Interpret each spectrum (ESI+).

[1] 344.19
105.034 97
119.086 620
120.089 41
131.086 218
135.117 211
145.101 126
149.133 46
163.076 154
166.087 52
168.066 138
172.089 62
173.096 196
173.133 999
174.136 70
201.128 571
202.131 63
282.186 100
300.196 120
Low-mass fragments fit 145.101 C11H13+, 131.086 C10H11+, 119.086 C9H11+. RT = 43.1 min

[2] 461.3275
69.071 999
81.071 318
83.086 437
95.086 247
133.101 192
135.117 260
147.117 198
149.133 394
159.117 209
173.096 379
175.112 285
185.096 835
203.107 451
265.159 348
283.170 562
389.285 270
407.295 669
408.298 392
Low-mass fragments fit 159.117 C12H15+, 149.133 C11H17+, 147.117 C11H15+, 133.101 C10H13+, 95.086 C7H11+, 83.086 C6H11+, 81.071 C6H9+, 69.071 C5H9+. RT = 43.1 min

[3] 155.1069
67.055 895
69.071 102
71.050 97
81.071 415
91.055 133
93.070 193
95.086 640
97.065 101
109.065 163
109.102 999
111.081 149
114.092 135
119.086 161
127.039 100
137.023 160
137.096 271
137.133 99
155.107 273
Low-mass fragments fit 114.092 C6H12NO+, 111.081 C7H11O+, 109.102 C8H13+, 109.065 C7H9O+, 97.065 C6H9O+, 95.086 C7H11+, 93.070 C7H9+, 81.071 C6H9+, 71.050 C4H7O+, 69.071 C5H9+, 67.055 C5H7+. RT = 43.1 min

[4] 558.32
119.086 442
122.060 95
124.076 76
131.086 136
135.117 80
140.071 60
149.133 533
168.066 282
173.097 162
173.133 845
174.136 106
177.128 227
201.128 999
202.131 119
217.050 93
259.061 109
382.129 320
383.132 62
Low-mass fragments fit 149.133 C11H17+, 131.086 C10H11+, 124.076 C7H10NO+, 122.060 C7H8NO+, 119.086 C9H11+. RT = 43.1 min

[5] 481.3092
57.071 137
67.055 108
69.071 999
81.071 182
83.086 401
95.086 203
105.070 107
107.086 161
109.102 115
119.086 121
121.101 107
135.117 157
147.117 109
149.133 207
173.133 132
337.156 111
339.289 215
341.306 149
Low-mass fragments fit 149.133 C11H17+, 147.117 C11H15+, 121.101 C9H13+, 119.086 C9H11+, 109.102 C8H13+, 107.086 C8H11+, 105.070 C8H9+, 95.086 C7H11+, 83.086 C6H11+, 81.071 C6H9+, 69.071 C5H9+, 67.055 C5H7+, 57.071 C4H9+. RT = 43.1 min

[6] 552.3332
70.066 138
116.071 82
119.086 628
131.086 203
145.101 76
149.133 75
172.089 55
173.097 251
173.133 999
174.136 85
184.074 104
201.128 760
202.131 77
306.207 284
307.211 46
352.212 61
Low-mass fragments fit 149.133 C11H17+, 145.101 C11H13+, 131.086 C10H11+, 119.086 C9H11+, 116.071 C5H10NO2+, 70.066 C4H8N+. RT = 43.3 min

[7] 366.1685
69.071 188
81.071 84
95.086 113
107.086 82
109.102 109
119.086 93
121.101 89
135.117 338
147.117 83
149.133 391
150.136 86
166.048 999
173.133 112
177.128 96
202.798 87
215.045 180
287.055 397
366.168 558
Low-mass fragments fit 149.133 C11H17+, 147.117 C11H15+, 121.101 C9H13+, 119.086 C9H11+, 109.102 C8H13+, 107.086 C8H11+, 95.086 C7H11+, 81.071 C6H9+, 69.071 C5H9+. RT = 43.3 min

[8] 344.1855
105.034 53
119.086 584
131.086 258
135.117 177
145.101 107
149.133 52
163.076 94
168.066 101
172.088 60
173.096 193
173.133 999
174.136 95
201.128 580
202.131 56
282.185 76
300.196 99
Low-mass fragments fit 149.133 C11H17+, 145.101 C11H13+, 131.086 C10H11+, 119.086 C9H11+. RT = 43.4 min

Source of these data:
Source: Aspergillus aculeatus
MS platform: Q Exactive
Title: FAC-MS A terreus
Keywords: FAC-MS
Repository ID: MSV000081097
